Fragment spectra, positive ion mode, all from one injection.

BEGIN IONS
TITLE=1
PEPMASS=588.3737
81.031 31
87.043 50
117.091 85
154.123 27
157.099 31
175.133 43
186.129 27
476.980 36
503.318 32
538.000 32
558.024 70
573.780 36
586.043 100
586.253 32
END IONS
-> Small ions: 154.123 C9H16NO+, 117.091 C6H13O2+. Elutes at 9.1 min.

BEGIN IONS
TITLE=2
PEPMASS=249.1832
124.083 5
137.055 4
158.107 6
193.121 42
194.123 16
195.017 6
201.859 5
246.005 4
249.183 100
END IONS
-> Tentative composition C16H25O2+. A better scan would help confirm this. Confidence 0.77. Elutes at 5.9 min.
Annotated peaks: m/z 249.183 precursor; m/z 193.121 C12H17O2+ loss of C4H8

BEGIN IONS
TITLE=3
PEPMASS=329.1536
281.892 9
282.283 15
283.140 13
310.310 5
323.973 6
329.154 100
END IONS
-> Tentative composition C15H25N2O4S+. Elutes at 9.4 min.

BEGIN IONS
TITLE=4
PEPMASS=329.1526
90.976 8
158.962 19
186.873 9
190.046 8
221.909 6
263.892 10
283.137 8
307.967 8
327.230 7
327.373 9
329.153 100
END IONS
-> Tentatively tiapride, CCN(CC)CCNC(=O)c1cc(S(C)(=O)=O)ccc1OC (C15H24N2O4S, [M+H]+). Elutes at 10.4 min.

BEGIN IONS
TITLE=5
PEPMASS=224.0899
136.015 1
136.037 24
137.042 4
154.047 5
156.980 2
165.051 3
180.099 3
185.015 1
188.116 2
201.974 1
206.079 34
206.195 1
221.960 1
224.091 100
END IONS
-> Precursor loses H2O to 206.079. Formula candidates: C9H15NNaO4+, score 0.09. Elutes at 3.0 min.

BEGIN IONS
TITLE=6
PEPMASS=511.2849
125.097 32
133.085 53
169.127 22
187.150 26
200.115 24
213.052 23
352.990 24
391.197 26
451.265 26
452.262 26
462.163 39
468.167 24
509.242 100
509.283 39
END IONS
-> Precursor loses C2H4O2 to 451.265. Small ions: 125.097 C8H13O+. Elutes at 5.6 min.

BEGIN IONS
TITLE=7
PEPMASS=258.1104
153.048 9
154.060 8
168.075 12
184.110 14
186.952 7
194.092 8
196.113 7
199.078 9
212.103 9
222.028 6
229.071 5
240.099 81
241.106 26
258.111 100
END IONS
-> Ion C13H17NNaO3+, likely [M+Na]+ of C13H17NO3; structure open. Class: Carboxylic acids and derivatives. This ion alone may not settle the call. Confidence 0.83. Elutes at 2.2 min.
Annotated peaks: m/z 258.111 precursor; m/z 241.106 C13H16NNaO2+•; m/z 240.099 C13H15NNaO2+ loss of H2O; m/z 184.110 C11H15NNa+ loss of C2H2O3

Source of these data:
Species: Homo sapiens
Acquired on: maXis impact HD
Study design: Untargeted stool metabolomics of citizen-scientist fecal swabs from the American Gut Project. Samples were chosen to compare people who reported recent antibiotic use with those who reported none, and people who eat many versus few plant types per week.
Material: stool (fecal swab)
Method: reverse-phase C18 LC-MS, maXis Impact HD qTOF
Extract: 90% ethanol-water
Title: American Gut Phase 1 - Metabolomics
